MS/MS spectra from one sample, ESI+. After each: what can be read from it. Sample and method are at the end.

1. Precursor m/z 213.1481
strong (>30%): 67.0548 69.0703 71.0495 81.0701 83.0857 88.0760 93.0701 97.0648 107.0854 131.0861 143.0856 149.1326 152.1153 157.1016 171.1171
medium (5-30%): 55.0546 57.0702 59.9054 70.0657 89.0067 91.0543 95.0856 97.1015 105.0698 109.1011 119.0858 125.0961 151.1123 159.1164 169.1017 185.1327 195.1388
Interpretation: Mass differences fit H2O to 195.1388, 3 H2O to 159.1164, CH2O2 + H2O to 149.1326. Fragments with one fitting formula: 93.0701 C7H9+, 83.0857 C6H11+, 81.0701 C6H9+. No formula scored well. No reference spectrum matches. Elutes at 273 s.

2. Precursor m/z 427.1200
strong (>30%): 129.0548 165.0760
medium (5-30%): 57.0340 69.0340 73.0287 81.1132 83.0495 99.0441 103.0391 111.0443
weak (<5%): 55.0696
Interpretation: Formula candidates: C23H23O6S+ (score 0.62, explains 91%); C17H24NaO11+ (score 0.26, explains 91%); C12H28O14P+ (score 0.12, explains 91%). If right, neutral C23H22O6S, [M+H]+. Assuming C23H23O6S+: main product ions: 165.0760 C6H13O5+, 129.0548 C6H9O3+. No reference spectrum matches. Elutes at 35 s.

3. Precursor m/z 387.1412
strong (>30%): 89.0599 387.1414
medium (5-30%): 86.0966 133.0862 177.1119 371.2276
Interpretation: Fragments with one fitting formula: 133.0862 C6H13O3+, 89.0599 C4H9O2+, 86.0966 C5H12N+. No formula scored well. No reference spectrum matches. Elutes at 146 s.

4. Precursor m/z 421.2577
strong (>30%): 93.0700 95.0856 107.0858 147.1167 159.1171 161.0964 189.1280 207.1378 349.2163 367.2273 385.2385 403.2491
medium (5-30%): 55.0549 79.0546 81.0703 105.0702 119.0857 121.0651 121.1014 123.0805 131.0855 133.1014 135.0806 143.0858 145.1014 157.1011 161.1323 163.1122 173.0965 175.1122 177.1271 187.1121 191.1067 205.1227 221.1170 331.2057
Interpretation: Mass differences fit H2O to 403.2491, 2 H2O to 385.2385, 3 H2O to 367.2273. Fragments with one fitting formula: 159.1171 C12H15+, 147.1167 C11H15+, 93.0700 C7H9+. No formula scored well. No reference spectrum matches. Elutes at 215 s.

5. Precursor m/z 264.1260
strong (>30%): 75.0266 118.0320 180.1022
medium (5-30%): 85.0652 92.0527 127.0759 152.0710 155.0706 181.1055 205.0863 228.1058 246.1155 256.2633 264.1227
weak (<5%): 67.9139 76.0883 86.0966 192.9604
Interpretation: Main product ions: 180.1022 C10H14NO2+, 75.0266 C3H7S+. C11H22NO4S+; most likely C11H21NO4S as [M+H]+. No structure assigned. Elutes at 157 s.

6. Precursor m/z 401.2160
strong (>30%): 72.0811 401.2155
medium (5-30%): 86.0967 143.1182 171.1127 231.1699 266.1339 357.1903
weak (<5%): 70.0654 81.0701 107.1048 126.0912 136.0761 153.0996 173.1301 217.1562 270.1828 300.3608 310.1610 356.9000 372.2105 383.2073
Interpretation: Fragments with one fitting formula: 143.1182 C7H15N2O+, 86.0967 C5H12N+, 72.0811 C4H10N+. No formula scored well. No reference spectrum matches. Elutes at 165 s.

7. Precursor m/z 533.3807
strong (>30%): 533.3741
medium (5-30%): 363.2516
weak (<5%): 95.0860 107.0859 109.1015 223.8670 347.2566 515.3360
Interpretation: Fragments with one fitting formula: 109.1015 C8H13+, 107.0859 C8H11+, 95.0860 C7H11+. Formula candidates: C32H53O6+ (score 0.17, explains 77%); C30H54NaO6+ (score 0.10, explains 77%). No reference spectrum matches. Elutes at 279 s.

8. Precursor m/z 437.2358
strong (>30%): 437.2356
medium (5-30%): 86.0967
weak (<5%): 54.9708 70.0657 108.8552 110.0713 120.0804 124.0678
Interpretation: Fragments with one fitting formula: 120.0804 C8H10N+, 110.0713 C5H8N3+, 86.0967 C5H12N+. No formula scored well. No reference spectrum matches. Elutes at 157 s.

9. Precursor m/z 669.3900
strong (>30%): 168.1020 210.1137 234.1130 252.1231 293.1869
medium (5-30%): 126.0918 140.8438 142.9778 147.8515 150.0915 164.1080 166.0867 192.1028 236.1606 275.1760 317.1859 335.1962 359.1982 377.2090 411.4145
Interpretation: Fragments with one fitting formula: 150.0915 C9H12NO+, 126.0918 C7H12NO+. No formula scored well. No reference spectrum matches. Elutes at 291 s.

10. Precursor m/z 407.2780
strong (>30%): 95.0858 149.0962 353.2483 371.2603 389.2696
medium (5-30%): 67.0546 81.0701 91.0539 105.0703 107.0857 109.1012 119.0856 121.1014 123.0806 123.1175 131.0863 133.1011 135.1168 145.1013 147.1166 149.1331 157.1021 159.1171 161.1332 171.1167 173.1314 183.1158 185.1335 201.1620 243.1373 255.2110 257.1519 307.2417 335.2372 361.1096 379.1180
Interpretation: Mass differences fit H2O to 389.2696, 3 H2O to 353.2483. Fragments: 389.2696 C24H37O4+, 353.2483 C24H33O2+. C24H39O5+; most likely C24H38O5 as [M+H]+. No structure assigned. Class: Steroids and steroid derivatives. Elutes at 284 s.
Candidates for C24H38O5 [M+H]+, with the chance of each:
- CC(CCC(=O)O)C1CCC2C3C(=O)C(O)C4CC(O)CCC4(C)C3CCC12C: 5%
- 3alpha,12beta-Dihydroxy-11-oxo-5beta-cholan-24-oic Acid, CC(CCC(=O)O)C1CCC2C3CCC4CC(O)CCC4(C)C3C(=O)C(O)C12C: 4%
- CC(CCC(=O)O)C1CCC2C3C(=O)CC4CC(O)CCC4(C)C3C(O)CC12C: 3%
- CC12CCC(O)CC1C(=O)CC1C2CCC2(C)C(C(CO)CCC(=O)O)CCC12 (in silico): 3%
- not listed: 85%

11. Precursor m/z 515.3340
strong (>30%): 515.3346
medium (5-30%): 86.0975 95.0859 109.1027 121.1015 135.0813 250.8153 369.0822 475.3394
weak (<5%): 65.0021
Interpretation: Fragments with one fitting formula: 135.0813 C9H11O+, 121.1015 C9H13+, 95.0859 C7H11+. No formula scored well. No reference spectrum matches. Elutes at 279 s.

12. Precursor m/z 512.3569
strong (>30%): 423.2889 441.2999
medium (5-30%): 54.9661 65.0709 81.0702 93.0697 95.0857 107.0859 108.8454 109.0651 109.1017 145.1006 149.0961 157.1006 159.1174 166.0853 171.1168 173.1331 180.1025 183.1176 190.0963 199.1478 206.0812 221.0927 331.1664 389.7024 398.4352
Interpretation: Fragment formulas: 441.2999 C28H41O4+, 423.2889 C28H39O3+. Best ion formula, uncertain: C28H50NO7+. Elutes at 254 s.

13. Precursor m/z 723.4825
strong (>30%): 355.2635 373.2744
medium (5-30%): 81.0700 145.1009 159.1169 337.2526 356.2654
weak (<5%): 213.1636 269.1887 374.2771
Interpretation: Fragments with one fitting formula: 159.1169 C12H15+, 145.1009 C11H13+, 81.0700 C6H9+. No formula scored well. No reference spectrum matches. Elutes at 263 s.

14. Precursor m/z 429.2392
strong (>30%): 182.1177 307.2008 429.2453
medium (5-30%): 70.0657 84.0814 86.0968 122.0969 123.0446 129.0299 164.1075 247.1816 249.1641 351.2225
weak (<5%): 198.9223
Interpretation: Fragments with one fitting formula: 123.0446 C7H7O2+, 122.0969 C8H12N+, 86.0968 C5H12N+. Formula candidates: C24H33N2O5+ (score 0.27, explains 92%). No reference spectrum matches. Elutes at 165 s.

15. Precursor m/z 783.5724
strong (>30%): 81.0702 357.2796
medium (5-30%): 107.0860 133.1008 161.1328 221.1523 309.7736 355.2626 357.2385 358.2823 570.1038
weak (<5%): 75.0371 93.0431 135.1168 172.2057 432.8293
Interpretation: Best ion formula, uncertain: C48H79O8+. This scan alone may not settle the call. Elutes at 310 s.
Candidates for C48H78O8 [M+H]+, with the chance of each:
- CC(CCC(=O)OC1CCC2(C)C(C1)CC(O)C1C2CC(O)C2(C)C(C(C)CCC(=O)O)CCC12)C1CCC2C3CCC4CC(O)CCC4(C)C3CC(O)C12C: 8%
- CC(CCC(=O)O)C1CCC2C3C(O)CC4CC(OC(=O)CCC(C)C5CCC6C7C(O)CC8CC(O)CCC8(C)C7CC(O)C56C)CCC4(C)C3CCC12C: 5%
- CC(CCC(=O)OC1CCC2(C)C(C1)CC(O)C1C2CC(O)C2(C)C(C(C)CCC(=O)O)CCC12)C1CCC2C3C(O)CC4CC(O)CCC4(C)C3CCC12C: 3%
- not listed: 84%

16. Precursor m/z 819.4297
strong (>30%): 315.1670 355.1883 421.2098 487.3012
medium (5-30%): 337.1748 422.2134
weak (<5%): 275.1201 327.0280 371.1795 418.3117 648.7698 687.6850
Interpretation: Best ion formula, uncertain: C46H60N4NaO8+. This ion alone may not settle the call. Elutes at 276 s.

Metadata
Source: Rattus norvegicus
MS platform: Q Exactive
Preparation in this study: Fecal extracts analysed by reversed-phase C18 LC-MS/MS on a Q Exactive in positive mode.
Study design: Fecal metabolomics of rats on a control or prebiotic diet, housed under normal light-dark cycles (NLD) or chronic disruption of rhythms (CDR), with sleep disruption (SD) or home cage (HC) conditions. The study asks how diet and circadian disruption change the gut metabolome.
Material: feces
Treatment: prebiotic diet
Setting: chronic disruption of rhythms
Study: ONR Primary - Rat - fecal
Keywords: ONR, Stool, metabolomics, sleep, GNPS
